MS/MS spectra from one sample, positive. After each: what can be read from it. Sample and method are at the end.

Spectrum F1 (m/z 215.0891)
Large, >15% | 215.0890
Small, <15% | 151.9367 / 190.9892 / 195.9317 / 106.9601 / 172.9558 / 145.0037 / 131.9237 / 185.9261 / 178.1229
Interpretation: Tentative composition C8H16NaO5+. This ion alone may not settle the call. Eluted at 1.2 min.

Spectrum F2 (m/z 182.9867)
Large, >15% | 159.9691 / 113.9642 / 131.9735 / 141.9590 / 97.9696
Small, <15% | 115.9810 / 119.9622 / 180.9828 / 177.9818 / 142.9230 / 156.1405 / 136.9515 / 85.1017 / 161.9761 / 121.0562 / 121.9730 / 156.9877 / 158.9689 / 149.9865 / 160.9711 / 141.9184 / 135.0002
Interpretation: Reads as inorganic or metal-containing ion. Eluted at 2.6 min.

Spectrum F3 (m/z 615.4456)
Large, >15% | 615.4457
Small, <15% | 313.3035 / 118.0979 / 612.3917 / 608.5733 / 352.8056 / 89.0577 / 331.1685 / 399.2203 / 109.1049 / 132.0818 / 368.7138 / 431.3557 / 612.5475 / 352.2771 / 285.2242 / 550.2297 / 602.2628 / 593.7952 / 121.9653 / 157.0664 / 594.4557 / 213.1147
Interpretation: Tentative composition C32H64NaO9+. This ion alone may not settle the call. Eluted at 6.5 min.

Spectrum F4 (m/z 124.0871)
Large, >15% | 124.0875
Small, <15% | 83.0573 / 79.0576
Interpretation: Tentative composition C6H10N3+. May be an in-source fragment. Eluted at 8.6 min.

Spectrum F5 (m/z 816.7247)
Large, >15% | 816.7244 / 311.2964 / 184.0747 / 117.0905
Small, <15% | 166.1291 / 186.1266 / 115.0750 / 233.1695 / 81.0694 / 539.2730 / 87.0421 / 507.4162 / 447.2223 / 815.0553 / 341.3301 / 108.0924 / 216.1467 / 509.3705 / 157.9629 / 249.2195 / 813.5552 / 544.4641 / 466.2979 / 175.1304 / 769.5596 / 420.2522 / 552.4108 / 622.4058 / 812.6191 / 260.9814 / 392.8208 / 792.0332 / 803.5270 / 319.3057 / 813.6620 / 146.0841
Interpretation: No annotation. Eluted at 8.9 min.

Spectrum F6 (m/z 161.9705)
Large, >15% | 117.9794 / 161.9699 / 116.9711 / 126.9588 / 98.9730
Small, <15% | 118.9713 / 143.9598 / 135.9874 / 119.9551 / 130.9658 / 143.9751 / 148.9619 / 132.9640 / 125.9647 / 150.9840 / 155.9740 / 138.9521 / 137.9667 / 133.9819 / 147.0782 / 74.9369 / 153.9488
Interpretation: Reads as inorganic or metal-containing ion. This scan alone may not settle the call. Eluted at 12.7 min.

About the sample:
Mass spectrometer: maXis
Study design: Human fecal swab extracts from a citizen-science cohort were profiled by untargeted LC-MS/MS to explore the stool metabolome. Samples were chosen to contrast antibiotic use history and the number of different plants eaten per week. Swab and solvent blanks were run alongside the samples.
Run type: blank
Study: AMG 500 09202016
Tags: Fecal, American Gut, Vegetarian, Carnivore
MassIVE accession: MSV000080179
